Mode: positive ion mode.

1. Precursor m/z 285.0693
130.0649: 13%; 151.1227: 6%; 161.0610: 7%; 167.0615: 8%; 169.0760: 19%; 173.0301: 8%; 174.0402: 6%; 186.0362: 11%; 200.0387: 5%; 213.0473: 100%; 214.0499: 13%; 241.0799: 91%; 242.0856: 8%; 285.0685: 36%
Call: Peaks explained: 241.0799 C14H13N2S+, 213.0473 C12H9N2S+, 169.0760 C11H9N2+. Best ion formula, uncertain: C15H13N2O2S+. Estimated probability 0.69. RT 2.8 min.

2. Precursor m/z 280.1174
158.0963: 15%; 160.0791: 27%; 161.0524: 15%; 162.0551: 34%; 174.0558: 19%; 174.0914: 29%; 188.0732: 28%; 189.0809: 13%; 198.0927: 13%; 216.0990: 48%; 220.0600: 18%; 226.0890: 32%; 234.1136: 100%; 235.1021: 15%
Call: Main product ions: 220.0600 C11H10NO4+, 174.0914 C11H12NO+, 162.0551 C9H8NO2+, 158.0963 C11H12N+. Best ion formula, uncertain: C14H18NO5+. RT 2.3 min.

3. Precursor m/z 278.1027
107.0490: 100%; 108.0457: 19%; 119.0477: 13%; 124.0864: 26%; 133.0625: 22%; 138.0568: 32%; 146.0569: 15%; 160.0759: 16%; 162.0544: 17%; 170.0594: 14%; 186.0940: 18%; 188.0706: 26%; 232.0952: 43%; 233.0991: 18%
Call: Best ion formula, uncertain: C14H16NO5+. A better scan would help confirm this. RT 2.7 min.

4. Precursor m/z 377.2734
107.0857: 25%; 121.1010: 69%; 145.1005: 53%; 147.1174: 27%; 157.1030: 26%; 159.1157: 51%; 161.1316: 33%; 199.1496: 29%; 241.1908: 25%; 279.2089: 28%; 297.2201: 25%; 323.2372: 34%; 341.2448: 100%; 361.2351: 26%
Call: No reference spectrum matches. No confident formula. Small ions: 161.1316 C12H17+, 145.1005 C11H13+, 121.1010 C9H13+. RT 4.6 min.

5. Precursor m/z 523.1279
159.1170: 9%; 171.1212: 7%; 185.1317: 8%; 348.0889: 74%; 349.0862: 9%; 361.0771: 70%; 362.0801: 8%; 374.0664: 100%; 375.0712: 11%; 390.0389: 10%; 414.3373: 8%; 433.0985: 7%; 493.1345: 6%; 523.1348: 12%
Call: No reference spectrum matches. Candidate ion formulas, none certain: C25H23N4O7S+ 0.08. Small ions: 159.1170 C12H15+. RT 4.1 min.

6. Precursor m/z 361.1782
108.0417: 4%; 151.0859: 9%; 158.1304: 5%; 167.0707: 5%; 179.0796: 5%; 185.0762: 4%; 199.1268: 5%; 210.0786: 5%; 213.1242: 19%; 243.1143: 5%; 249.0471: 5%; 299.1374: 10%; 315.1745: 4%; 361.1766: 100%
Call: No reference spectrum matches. No confident formula. Small ions: 151.0859 C8H11N2O+. RT 2.3 min.

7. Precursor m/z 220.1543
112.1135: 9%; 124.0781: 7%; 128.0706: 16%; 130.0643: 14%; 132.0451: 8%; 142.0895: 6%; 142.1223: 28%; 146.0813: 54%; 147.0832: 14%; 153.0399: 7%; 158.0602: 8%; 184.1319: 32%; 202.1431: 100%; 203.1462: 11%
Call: [M+H]+ of C10H21NO4; best candidate, uncertain: Miglustat, CCCCN1CC(O)C(O)C(O)C1CO. A better scan would help confirm this. Estimated probability 0.54. RT 0.5 min.
Possible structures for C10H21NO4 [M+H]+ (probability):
- Miglustat, CCCCN1CC(O)C(O)C(O)C1CO (54%)
- 2-butyl-6-(hydroxymethyl)piperidine-3,4,5-triol, CCCCC1NC(CO)C(O)C(O)C1O (7%)
- other (39%)

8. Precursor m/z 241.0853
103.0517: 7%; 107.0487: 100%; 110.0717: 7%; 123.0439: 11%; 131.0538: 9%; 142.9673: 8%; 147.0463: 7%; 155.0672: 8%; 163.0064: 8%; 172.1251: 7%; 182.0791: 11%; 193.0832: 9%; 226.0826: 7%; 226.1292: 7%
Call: Assigned ions: 123.0439 C7H7O2+, 107.0487 C7H7O+. Best ion formula, uncertain: C15H13O3+. Estimated probability 0.79. RT 3.2 min.

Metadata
Source: Mus musculus
Acquired on: impact
Material: caecum tissue
Health: healthy
Extract: methanol-water (1:1)
Method: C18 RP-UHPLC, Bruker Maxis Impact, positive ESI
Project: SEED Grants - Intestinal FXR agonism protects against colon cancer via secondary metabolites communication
